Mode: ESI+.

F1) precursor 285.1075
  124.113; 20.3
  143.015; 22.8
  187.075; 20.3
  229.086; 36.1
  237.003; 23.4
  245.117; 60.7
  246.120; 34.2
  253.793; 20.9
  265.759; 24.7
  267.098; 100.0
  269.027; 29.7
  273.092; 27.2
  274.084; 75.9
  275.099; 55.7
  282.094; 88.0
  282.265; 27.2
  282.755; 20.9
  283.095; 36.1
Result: Ion formula probably C15H18NaO4+. This scan alone may not settle the call. Much of the strong signal is not assigned to this ion. Eluted at 6.6 min.

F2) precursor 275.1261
  161.063; 5.5
  163.108; 6.2
  183.086; 4.3
  189.051; 5.6
  198.961; 4.1
  219.063; 100.0 (C12H11O4+ (C4H8 lost))
  220.066; 8.6
  226.082; 4.4
  229.069; 7.8
  234.947; 7.1
  244.934; 4.4
  252.135; 5.0
  252.961; 14.6
  255.030; 5.9
  257.062; 4.7
  264.820; 7.0
  266.072; 6.1
  275.127; 60.1 (precursor)
Result: C16H19O4+; most likely C16H18O4 as [M+H]+. No structure assigned. This scan alone may not settle the call. Estimated probability 0.82. Eluted at 6.8 min.
Chance of each structure for C16H18O4 [M+H]+: Coumurrayin, COc1cc(OC)c2ccc(=O)oc2c1CC=C(C)C: 0.25; COc1ccc2oc(=O)c(CC=C(C)C)c(O)c2c1C: 0.03; something else: 0.72

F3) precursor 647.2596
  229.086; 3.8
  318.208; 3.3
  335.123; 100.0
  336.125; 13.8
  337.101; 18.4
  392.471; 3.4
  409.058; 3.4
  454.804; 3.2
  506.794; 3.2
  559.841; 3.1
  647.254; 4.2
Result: Ion formula C38H40NaO8+; adduct and structure open. This scan alone may not settle the call. Estimated probability 0.95. Eluted at 6.8 min.

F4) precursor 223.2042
  81.066; 4.8
  95.082; 3.9
  109.100; 7.9 (C8H13+)
  121.101; 10.2 (C9H13+)
  123.115; 17.4 (C9H15+)
  124.117; 3.9
  135.115; 11.2 (C10H15+ (C5H12O lost))
  149.130; 33.2
  150.138; 3.8
  176.980; 5.1
  192.065; 4.3
  195.052; 4.0
  200.002; 5.1
  204.179; 5.3
  205.194; 100.0 (C15H25+ (H2O lost))
  206.198; 12.6
  218.005; 5.0
  223.205; 17.2 (precursor)
Result: C15H27O+; most likely C15H26O as [M+H]+. No structure assigned. This scan alone may not settle the call. Estimated probability 0.90. Eluted at 7.0 min.
Chance of each structure for C15H26O [M+H]+: Guaiol(-), CC1CCC(C(C)(C)O)CC2=C1CCC2C: 0.31; Patchoulol, CC1CCC2(O)C(C)(C)C3CCC2(C)C1C3: 0.06; something else: 0.63

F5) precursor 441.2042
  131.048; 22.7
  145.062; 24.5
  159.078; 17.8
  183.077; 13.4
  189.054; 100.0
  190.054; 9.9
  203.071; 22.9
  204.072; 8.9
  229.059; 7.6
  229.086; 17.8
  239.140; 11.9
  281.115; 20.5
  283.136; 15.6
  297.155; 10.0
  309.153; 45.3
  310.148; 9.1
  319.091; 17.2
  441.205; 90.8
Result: Reads as calcium adduct ion (CaC17H39NO7S+). Estimated probability 0.61. Eluted at 7.1 min.

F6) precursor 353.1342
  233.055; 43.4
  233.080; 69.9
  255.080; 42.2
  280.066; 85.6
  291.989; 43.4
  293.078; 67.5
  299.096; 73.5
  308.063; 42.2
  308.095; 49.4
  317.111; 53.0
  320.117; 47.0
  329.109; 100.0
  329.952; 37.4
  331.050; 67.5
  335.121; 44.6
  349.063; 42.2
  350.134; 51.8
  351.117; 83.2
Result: Ion formula probably C16H21N2O7+. The call may need more than this one scan. Eluted at 7.1 min.

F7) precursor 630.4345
  121.102; 2.9
  123.118; 3.4
  135.115; 8.4 (C10H15+)
  147.116; 4.2 (C11H15+)
  148.120; 2.7
  159.118; 4.0
  187.147; 4.6 (C14H19+)
  189.165; 2.7
  201.163; 4.7 (C15H21+)
  295.237; 4.1
  433.307; 2.9
  492.353; 3.2
  510.362; 3.3
  535.366; 2.7
  612.421; 20.8 (C37H58NO6+ (H2O lost))
  613.437; 7.2
  614.459; 3.3
  630.437; 100.0 (precursor)
Result: Ion formula probably C37H60NO7+. Another ion of the same compound would help confirm this. Estimated probability 0.64. Eluted at 7.3 min.

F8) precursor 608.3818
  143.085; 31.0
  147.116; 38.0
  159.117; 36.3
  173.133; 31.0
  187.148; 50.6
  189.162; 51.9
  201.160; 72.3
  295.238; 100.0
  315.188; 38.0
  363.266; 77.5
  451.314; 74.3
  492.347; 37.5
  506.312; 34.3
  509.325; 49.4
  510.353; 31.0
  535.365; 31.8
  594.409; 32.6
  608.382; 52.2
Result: Small ions: 147.116 C11H15+, 143.085 C11H11+. Eluted at 7.3 min.

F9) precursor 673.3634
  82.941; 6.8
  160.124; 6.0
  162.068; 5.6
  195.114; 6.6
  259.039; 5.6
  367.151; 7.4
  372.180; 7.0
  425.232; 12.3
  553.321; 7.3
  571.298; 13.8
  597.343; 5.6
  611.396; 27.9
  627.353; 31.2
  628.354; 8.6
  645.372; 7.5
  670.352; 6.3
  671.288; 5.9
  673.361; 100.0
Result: Neutral losses: CH2O2 to 627.353. Eluted at 7.3 min.

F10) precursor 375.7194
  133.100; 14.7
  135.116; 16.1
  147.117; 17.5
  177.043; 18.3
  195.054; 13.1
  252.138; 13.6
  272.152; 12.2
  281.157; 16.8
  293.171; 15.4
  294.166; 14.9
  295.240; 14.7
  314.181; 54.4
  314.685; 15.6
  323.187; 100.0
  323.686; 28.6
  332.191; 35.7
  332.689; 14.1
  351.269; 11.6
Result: Small ions: 147.117 C11H15+, 135.116 C10H15+, 133.100 C10H13+. Eluted at 7.4 min.

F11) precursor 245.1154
  127.053; 2.4 (C10H7+)
  130.997; 2.2
  131.047; 6.4 (C9H7O+)
  132.048; 4.9
  158.022; 2.4
  159.042; 2.2 (C10H7O2+ (C5H10O lost))
  170.052; 3.4
  177.055; 9.3 (C10H9O3+ (C5H8 lost))
  185.061; 2.3
  187.040; 3.1
  189.054; 27.9 (C11H9O3+ (C4H8 lost))
  190.053; 3.8
  203.073; 3.3
  213.091; 6.0
  229.094; 3.4
  240.048; 2.5
  243.102; 2.7
  245.115; 100.0 (precursor)
Result: Ion formula probably C15H17O3+. Class: Coumarins and derivatives. Estimated probability 0.86. Eluted at 7.5 min.
Chance of each structure for C15H16O3 [M+H]+: Osthole, COc1ccc2ccc(=O)oc2c1CC=C(C)C: 0.11; 7-methoxy-8-pent-2-enylchromen-2-one, CCC=CCc1c(OC)ccc2ccc(=O)oc12: 0.06; something else: 0.83

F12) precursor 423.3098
  95.087; 5.9
  105.069; 5.7 (C8H9+)
  119.084; 9.1 (C9H11+)
  159.076; 4.4
  161.130; 100.0 (C12H17+)
  162.132; 15.6
  171.101; 4.9 (C9H15O3+)
  195.004; 4.7
  201.167; 14.7
  213.052; 4.7
  219.173; 13.7 (C15H23O+)
  234.100; 4.7
  262.091; 5.0
  263.203; 5.1
  301.896; 5.1
  381.169; 4.3
  405.301; 5.4
  413.288; 4.4
Result: Ion formula probably C25H43O5+. Estimated probability 0.58. Eluted at 7.9 min.

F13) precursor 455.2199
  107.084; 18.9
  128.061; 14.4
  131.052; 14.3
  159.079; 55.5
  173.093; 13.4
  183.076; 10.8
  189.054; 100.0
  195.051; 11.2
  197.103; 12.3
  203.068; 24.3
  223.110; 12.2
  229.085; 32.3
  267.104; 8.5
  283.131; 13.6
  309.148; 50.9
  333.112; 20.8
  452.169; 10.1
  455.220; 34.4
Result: Unassigned. Eluted at 7.9 min.

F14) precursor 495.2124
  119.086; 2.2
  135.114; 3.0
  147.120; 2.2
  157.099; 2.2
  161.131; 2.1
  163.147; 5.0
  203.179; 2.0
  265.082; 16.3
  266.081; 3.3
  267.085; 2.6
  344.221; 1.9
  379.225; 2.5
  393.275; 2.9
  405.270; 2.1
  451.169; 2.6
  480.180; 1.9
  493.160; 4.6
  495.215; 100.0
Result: Small ions: 163.147 C12H19+, 119.086 C9H11+. Eluted at 7.9 min.

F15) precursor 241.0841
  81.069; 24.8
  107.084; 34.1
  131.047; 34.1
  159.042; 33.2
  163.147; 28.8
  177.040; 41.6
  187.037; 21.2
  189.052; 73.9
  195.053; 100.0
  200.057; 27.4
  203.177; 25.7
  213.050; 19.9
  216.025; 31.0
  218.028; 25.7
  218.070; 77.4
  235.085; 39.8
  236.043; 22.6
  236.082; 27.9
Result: Ion formula probably C15H13O3+. This scan alone may not settle the call. Much of the strong signal is not assigned to this ion. Eluted at 8.1 min.

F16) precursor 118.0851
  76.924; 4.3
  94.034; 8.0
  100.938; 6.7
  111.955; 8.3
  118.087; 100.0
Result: Ion formula probably C5H12NO2+. This scan alone may not settle the call. Eluted at 8.3 min.

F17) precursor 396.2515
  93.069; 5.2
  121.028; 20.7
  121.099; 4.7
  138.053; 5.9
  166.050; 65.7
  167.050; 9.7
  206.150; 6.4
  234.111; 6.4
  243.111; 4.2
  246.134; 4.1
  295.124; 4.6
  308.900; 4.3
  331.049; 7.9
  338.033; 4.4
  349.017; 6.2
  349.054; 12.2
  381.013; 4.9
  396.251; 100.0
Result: Ion formula probably C25H34NO3+. This scan alone may not settle the call. Eluted at 8.4 min.

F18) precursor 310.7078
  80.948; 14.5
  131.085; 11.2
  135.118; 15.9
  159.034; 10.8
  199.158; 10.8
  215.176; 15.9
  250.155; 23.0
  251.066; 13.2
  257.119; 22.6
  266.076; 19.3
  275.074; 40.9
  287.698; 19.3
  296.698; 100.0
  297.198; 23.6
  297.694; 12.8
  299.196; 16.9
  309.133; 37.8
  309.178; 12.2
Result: Unknown. Eluted at 8.6 min.

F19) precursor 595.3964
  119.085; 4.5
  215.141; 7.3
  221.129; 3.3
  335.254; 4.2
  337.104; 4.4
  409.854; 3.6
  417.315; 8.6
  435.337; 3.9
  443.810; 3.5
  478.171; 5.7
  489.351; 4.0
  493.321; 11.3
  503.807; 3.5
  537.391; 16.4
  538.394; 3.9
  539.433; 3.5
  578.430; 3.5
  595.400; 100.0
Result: Small ions: 119.085 C9H11+. Eluted at 8.8 min.

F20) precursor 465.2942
  98.986; 9.7
  127.018; 9.3
  135.120; 5.6
  183.042; 36.8
  229.085; 6.6
  236.902; 7.2
  243.107; 7.2
  275.091; 6.6
  300.912; 8.0
  316.221; 8.1
  322.048; 7.8
  339.288; 100.0 (C21H39O3+)
  339.338; 6.6
  340.289; 14.5
  368.859; 6.6
  387.035; 6.0
  399.337; 7.2
  447.288; 23.1
Result: Ion formula probably C23H46O7P+. This scan alone may not settle the call. Estimated probability 0.75. Eluted at 9.0 min.
Chance of each structure for C23H45O7P [M+H]+: CCCCCCCCC=CCCCCCCCC(=O)OCC(O)COP(=O)(O)OCC: 0.27; CCCCCCCCC=CCCCCCCCC(=O)OCC(O)COP(=O)(OC)OC: 0.19; something else: 0.54

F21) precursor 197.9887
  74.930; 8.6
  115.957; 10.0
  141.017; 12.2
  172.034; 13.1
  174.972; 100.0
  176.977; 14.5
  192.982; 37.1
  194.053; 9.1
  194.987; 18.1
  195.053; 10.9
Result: Reads as inorganic or metal-containing ion. Estimated probability 0.80. Eluted at 9.1 min.

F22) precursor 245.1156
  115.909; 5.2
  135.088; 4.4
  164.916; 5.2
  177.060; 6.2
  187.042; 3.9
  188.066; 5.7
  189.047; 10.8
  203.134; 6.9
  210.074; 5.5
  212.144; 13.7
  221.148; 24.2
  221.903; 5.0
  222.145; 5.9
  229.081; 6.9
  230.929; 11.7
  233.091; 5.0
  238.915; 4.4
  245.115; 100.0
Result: Ion formula probably C15H17O3+. This scan alone may not settle the call. Eluted at 9.8 min.

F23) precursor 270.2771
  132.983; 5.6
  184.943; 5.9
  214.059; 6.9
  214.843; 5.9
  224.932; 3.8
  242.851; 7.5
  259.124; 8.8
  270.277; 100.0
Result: Ion formula probably C17H36NO+. This scan alone may not settle the call. Eluted at 10.1 min.

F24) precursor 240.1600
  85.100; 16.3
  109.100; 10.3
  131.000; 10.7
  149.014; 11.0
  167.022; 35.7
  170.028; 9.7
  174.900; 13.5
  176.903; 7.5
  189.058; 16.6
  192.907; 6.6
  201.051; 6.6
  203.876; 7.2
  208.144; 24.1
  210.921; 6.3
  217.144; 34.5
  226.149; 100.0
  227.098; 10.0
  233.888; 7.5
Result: Small ions: 109.100 C8H13+, 85.100 C6H13+. Eluted at 10.4 min.

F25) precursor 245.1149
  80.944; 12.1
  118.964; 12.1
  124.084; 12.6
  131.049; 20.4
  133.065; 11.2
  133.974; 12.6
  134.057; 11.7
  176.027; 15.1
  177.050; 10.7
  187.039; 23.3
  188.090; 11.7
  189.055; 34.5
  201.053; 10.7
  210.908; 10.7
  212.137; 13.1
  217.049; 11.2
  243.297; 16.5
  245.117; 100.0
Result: Ion formula C15H17O3+; adduct and structure open. This scan alone may not settle the call. Eluted at 11.7 min.

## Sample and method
Species: Citrus sinensis
Instrument: maXis 4G
Preparation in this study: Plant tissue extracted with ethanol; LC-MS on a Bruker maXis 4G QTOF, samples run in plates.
Material: Budwood
Hlb disease rating: 3
Genotype: rootstock: Sour Orange
Strain: Parson Brown
Health: Sick
Data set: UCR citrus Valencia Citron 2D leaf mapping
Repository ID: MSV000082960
